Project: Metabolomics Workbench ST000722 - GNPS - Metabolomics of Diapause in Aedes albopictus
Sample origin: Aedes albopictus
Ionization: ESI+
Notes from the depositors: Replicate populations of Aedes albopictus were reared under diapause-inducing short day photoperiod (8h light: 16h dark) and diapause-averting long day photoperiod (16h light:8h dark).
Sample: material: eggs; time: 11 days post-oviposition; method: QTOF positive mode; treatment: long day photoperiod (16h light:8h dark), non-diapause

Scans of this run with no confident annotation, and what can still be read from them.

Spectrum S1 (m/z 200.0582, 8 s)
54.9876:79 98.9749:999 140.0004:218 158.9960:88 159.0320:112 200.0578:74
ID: Reads as calcium adduct ion (CaC7H14NO3+). Estimated probability 0.58.

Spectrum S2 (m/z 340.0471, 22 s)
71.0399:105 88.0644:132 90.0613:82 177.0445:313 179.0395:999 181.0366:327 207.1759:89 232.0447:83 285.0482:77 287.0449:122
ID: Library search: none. Ranked ion formulas (unconfirmed): C9H16N3O7P2+ (56% of fragment height).

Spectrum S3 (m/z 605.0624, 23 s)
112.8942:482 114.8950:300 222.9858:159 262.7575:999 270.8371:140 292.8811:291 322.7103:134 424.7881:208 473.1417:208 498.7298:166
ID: Likely inorganic or metal-containing ion. This scan alone may not settle the call. Estimated probability 0.74.

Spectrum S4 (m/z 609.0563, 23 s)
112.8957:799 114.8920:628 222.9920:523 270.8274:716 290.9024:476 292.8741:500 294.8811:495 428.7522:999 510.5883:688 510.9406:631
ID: Likely inorganic or metal-containing ion. This scan alone may not settle the call. Estimated probability 0.77.

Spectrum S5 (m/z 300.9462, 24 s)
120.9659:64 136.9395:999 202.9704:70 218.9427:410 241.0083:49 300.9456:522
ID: Likely inorganic or metal-containing ion. Estimated probability 0.80.

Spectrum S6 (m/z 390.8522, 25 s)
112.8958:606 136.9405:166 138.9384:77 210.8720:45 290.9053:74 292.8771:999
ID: Likely inorganic or metal-containing ion. Estimated probability 0.80.

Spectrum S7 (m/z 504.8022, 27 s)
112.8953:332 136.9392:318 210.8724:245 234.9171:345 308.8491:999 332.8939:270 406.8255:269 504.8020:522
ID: Likely inorganic or metal-containing ion. Estimated probability 0.80.

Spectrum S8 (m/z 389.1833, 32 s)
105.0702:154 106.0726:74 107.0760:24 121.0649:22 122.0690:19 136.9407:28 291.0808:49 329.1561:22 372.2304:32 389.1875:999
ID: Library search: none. Formula: undetermined. Fragments with one fitting formula: 105.0702 C8H9+.

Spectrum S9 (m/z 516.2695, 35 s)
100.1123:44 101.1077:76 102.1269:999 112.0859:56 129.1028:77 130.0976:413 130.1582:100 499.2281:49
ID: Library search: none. Formula: undetermined. Fragments with one fitting formula: 130.1582 C8H20N+, 129.1028 C6H13N2O+, 102.1269 C6H16N+, 101.1077 C5H13N2+.

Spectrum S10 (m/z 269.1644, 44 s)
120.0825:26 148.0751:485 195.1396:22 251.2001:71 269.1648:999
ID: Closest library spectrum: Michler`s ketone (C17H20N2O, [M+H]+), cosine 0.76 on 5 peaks; too weak to name it. Ranked ion formulas (unconfirmed): C17H21N2O+ (34% of fragment height).

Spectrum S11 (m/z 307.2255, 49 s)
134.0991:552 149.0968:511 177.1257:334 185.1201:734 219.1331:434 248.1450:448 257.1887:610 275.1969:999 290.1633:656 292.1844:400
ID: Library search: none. Formula: undetermined. Precursor loses CH4O to 275.1969. Fragments with one fitting formula: 149.0968 C10H13O+.

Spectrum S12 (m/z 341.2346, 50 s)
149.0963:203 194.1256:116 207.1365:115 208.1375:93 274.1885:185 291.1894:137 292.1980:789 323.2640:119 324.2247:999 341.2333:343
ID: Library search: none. Formula: undetermined.

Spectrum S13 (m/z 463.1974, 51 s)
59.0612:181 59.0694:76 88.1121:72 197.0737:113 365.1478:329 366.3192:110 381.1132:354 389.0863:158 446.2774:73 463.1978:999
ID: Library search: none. Formula: undetermined. Fragments with one fitting formula: 88.1121 C5H14N+, 59.0612 C2H7N2+.

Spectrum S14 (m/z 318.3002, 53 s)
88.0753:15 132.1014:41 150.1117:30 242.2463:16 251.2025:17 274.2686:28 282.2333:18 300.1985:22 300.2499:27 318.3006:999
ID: Fragments: 242.2463 C15H32NO+, 150.1117 C6H16NO3+, 132.1014 C6H14NO2+. Tentative composition C18H40NO3+.

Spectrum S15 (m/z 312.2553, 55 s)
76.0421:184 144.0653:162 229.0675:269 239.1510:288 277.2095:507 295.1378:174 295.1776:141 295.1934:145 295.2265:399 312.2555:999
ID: Assigned ions: 295.2265 C18H31O3+, 144.0653 C6H10NO3+. Tentative composition C18H34NO3+.

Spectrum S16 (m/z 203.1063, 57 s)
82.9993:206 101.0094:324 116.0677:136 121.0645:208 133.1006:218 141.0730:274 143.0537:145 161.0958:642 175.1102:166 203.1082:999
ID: Tentative composition C13H15O2+.

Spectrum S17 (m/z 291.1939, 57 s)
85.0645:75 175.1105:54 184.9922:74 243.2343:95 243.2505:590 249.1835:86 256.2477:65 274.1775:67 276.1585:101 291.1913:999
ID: Tentative composition C18H27O3+. This spectrum alone may not be enough to confirm it.

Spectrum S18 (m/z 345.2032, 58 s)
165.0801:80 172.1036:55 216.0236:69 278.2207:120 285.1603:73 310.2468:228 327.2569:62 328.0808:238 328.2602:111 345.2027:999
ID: Composition C19H30NaO4+; not identified further. This ion alone may not settle the call.

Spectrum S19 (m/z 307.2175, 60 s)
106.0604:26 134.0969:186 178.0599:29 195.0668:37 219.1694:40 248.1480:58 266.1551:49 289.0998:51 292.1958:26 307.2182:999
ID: Tentative composition C21H27N2+.

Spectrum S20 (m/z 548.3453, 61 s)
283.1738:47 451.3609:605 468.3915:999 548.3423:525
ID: Tentative composition C24H54NO10S+.

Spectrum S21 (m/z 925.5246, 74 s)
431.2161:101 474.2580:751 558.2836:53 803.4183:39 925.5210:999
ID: A weak lead: LPE 16:1, C21H42NO7P, [2M+Na]+. This ion alone may not settle the call. Estimated probability 0.56.

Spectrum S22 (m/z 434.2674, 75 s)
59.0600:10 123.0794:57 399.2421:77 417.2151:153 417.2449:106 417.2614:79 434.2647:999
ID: Tentative composition C21H41NO6P+. This ion alone may not settle the call.

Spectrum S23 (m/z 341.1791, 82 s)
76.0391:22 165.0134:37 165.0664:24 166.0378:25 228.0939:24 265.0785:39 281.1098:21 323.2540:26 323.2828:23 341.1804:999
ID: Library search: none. Formula: undetermined. Fragments with one fitting formula: 76.0391 C2H6NO2+.

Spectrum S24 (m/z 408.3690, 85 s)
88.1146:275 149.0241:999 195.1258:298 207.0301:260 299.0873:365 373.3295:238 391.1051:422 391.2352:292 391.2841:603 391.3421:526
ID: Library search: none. Formula: undetermined. Precursor loses NH3 to 391.3421, H2O + NH3 to 373.3295.

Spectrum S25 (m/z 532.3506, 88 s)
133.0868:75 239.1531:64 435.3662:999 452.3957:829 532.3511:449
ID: Fragment formulas: 435.3662 C24H51O6+, 133.0868 C6H13O3+. Tentatively CCCCCCCCCCCCCCOCCOCCOCCOCCOCCOS(=O)(=O)O or a related isomer (C24H50O9S, [M+NH4]+). Estimated probability 0.55.
Candidates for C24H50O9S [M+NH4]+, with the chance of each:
CCCCCCCCCCCCCCOCCOCCOCCOCCOCCOS(=O)(=O)O 0.55
something else 0.45

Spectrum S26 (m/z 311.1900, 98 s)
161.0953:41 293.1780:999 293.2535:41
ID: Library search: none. Ranked ion formulas (unconfirmed): C16H28N2O2P+ (60% of fragment height). Precursor loses H2O to 293.1780.

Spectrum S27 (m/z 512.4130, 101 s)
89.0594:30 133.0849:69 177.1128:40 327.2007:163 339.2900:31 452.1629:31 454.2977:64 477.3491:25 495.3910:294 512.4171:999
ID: Ion C26H58NO8+, likely [M+NH4]+ of C26H54O8; structure open. This scan alone may not settle the call. Estimated probability 0.82.
Candidates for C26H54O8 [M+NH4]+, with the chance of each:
Dodecylheptaglycol, CCCCCCCCCCCCOCCOCCOCCOCCOCCOCCOCCO 0.41
something else 0.59

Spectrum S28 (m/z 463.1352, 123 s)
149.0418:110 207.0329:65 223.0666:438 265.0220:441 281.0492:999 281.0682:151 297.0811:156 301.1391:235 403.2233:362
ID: Likely siloxane background ion. This scan alone may not settle the call. Estimated probability 0.88.

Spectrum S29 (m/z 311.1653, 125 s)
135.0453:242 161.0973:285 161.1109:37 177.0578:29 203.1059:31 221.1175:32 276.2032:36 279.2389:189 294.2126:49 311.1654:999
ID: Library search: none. Formula: undetermined.

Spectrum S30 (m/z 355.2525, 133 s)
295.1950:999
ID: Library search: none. Ranked ion formulas (unconfirmed): C19H36N2O2P+ (80% of fragment height).

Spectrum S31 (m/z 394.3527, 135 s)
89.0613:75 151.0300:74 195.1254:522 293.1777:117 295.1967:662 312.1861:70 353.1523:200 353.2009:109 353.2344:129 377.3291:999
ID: Composition C21H48NO5+; not identified further. This scan alone may not settle the call.

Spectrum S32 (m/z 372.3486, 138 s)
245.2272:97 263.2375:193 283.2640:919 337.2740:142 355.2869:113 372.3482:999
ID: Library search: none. Ranked ion formulas (unconfirmed): C22H46NO3+ (51% of fragment height).

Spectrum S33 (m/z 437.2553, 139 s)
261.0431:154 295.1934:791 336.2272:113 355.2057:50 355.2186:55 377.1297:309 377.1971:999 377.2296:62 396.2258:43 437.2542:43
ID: Peaks explained: 396.2258 C23H30N3O3+, 377.1971 C22H25N4O2+. Tentative composition C25H33N4O3+. Estimated probability 0.62.

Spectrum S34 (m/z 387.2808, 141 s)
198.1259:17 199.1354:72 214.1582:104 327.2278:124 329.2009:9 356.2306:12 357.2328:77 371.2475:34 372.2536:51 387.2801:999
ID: Fragment formulas: 371.2475 C26H31N2+, 357.2328 C25H29N2+, 214.1582 C15H20N+. Ion C27H35N2+, likely [M+H]+ of C27H34N2; structure open. Estimated probability 0.79.
Candidates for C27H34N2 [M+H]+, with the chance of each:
CC1=CC(C)(C)Nc2ccc(C(C)(C)c3ccc4c(c3)C(C)=CC(C)(C)N4)cc21 0.51
CC(C)(c1ccc2c3c1CCCN3CCC2)c1ccc2c3c1CCCN3CCC2 0.06
CC1=CC(C)(C)Nc2cc(C(C)(C)c3ccc4c(c3)NC(C)(C)C=C4C)ccc21 0.04
something else 0.39
